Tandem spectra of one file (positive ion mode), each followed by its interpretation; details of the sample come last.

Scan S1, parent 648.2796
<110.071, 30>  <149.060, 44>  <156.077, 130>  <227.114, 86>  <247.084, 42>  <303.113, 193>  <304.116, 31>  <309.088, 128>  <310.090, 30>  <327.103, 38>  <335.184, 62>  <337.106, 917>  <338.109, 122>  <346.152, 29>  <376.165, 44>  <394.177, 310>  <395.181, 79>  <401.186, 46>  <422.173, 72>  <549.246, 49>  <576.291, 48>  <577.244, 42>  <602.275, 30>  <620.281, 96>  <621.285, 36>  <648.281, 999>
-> Ranked ion formulas (unconfirmed): C36H42NO10+ (score 0.45, explains 97%); C31H42N3O12+ (score 0.12, explains 97%). Mass differences fit CO to 620.281. tR 253 s.

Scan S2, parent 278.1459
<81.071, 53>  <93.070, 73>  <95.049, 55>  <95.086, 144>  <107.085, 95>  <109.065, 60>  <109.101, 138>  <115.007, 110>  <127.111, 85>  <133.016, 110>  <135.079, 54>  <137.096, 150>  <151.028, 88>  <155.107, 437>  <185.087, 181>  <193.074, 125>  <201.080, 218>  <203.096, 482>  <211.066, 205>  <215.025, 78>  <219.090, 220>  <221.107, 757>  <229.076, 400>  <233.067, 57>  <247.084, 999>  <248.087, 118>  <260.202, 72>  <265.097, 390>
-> By mass alone: 109.101 C8H13+, 95.086 C7H11+, 81.071 C6H9+. tR 254 s.

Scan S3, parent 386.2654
<86.096, 85>(C5H12N+)  <95.047, 31>  <97.101, 33>  <109.067, 40>  <111.080, 52>(C7H11O+)  <123.080, 45>(C8H11O+)  <125.097, 49>(C8H13O+)  <128.107, 999>(C7H14NO+)  <129.110, 86>  <131.087, 30>  <133.101, 34>  <135.080, 32>  <137.058, 36>  <139.075, 40>(C8H11O2+)  <149.058, 42>  <149.097, 34>  <155.105, 40>  <161.100, 32>  <167.106, 39>  <213.115, 54>  <229.080, 41>(C9H13N2O5+)  <241.191, 117>(C13H25N2O2+)  <242.195, 34>
-> Tentative composition C19H36N3O5+. A better scan would help confirm this. tR 261 s.

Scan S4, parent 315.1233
<105.034, 353>(C7H5O+)  <149.060, 999>(C9H9O2+)  <150.063, 107>
-> [M+H]+ of C18H18O5; best candidate, uncertain: Diethylene glycol dibenzoate, O=C(OCCOCCOC(=O)c1ccccc1)c1ccccc1. tR 265 s.
Possible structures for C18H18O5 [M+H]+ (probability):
  Diethylene glycol dibenzoate, O=C(OCCOCCOC(=O)c1ccccc1)c1ccccc1, p=0.56
  other, p=0.44

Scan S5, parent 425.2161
<95.086, 60>(C7H11+)  <105.030, 64>(C5H6NaO+)  <107.085, 88>(C8H11+)  <123.045, 76>(C7H7O2+)  <123.080, 97>(C8H11O+)  <125.096, 115>(C8H13O+)  <131.085, 85>  <133.100, 58>  <147.115, 64>  <149.096, 102>(C10H13O+)  <152.995, 115>  <153.092, 69>(C9H13O2+)  <159.115, 77>  <161.096, 66>(C11H13O+)  <162.979, 74>  <175.147, 70>  <180.989, 83>  <209.076, 84>  <227.126, 72>  <245.067, 65>(C10H13O7+)  <249.065, 66>  <265.101, 60>  <269.176, 127>(C15H25O4+)  <351.210, 89>  <422.258, 58>  <423.204, 246>  <423.236, 328>  <425.217, 999>(C20H34NaO8+ precursor)
-> Tentative composition C20H34NaO8+. This spectrum alone may not be enough to confirm it. tR 265 s.

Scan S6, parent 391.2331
<81.069, 219>(C6H9+)  <83.086, 792>(C6H11+)  <93.070, 156>(C7H9+)  <97.101, 631>(C7H13+)  <107.086, 286>(C8H11+)  <111.081, 709>(C7H11O+)  <125.096, 999>(C8H13O+)  <129.089, 207>(C7H13O2+)  <139.075, 324>(C8H11O2+)  <143.107, 180>(C8H15O2+)  <153.090, 138>(C9H13O2+)  <155.106, 125>(C9H15O2+)  <157.086, 698>(C8H13O3+)  <171.102, 331>(C9H15O3+)  <175.096, 387>(C8H15O4+)  <189.112, 656>(C9H17O4+)  <197.013, 158>  <203.127, 373>(C10H19O4+)  <213.112, 578>(C11H17O4+)  <215.022, 148>  <217.144, 726>(C11H21O4+)  <227.128, 466>(C12H19O4+)  <231.124, 481>(C11H19O5+)  <245.138, 800>(C12H21O5+)  <355.216, 251>  <373.221, 615>(C19H33O7+ (H2O lost))  <374.227, 146>  <389.193, 337>
-> Tentative composition C19H35O8+. tR 266 s.

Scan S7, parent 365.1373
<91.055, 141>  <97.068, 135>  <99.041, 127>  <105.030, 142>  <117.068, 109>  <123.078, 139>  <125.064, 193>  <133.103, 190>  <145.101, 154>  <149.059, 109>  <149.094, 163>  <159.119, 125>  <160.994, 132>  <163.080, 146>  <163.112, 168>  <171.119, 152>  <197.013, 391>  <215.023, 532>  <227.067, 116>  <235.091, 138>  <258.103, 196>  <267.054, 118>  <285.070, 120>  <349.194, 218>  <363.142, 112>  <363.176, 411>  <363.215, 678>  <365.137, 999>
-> The ion is C20H22NaO5+. This ion alone may not settle the call. tR 266 s.

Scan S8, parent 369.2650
<81.071, 179>(C6H9+)  <83.086, 75>(C6H11+)  <91.054, 107>(C7H7+)  <93.071, 80>(C7H9+)  <95.048, 81>(C6H7O+)  <95.085, 126>(C7H11+)  <99.080, 91>(C6H11O+)  <105.070, 81>(C8H9+)  <107.087, 139>(C8H11+)  <109.101, 171>(C8H13+)  <111.081, 81>(C7H11O+)  <119.085, 101>(C9H11+)  <121.100, 109>(C9H13+)  <125.096, 74>(C8H13O+)  <133.102, 127>(C10H13+)  <137.097, 70>(C9H13O+)  <145.102, 102>(C11H13+)  <147.117, 175>(C11H15+)  <149.025, 98>  <151.112, 320>(C10H15O+)  <157.102, 92>(C12H13+)  <163.112, 107>(C11H15O+)  <165.126, 158>  <179.146, 106>  <229.144, 111>(C12H21O4+)  <259.205, 60>(C18H27O+)  <277.215, 322>(C18H29O2+ (C3H8O3 lost))  <367.210, 999>
-> Likely formula C21H36O5 ([M+H]+, ion C21H37O5+). tR 269 s.

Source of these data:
Source: Homo sapiens
Mass spectrometer: maXis
Preparation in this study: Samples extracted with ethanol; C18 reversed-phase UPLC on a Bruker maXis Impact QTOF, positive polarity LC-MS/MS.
Method: C18 RP-UPLC maXis Impact positive mode
Clinical group: healthy late preterm infant
Material: feces
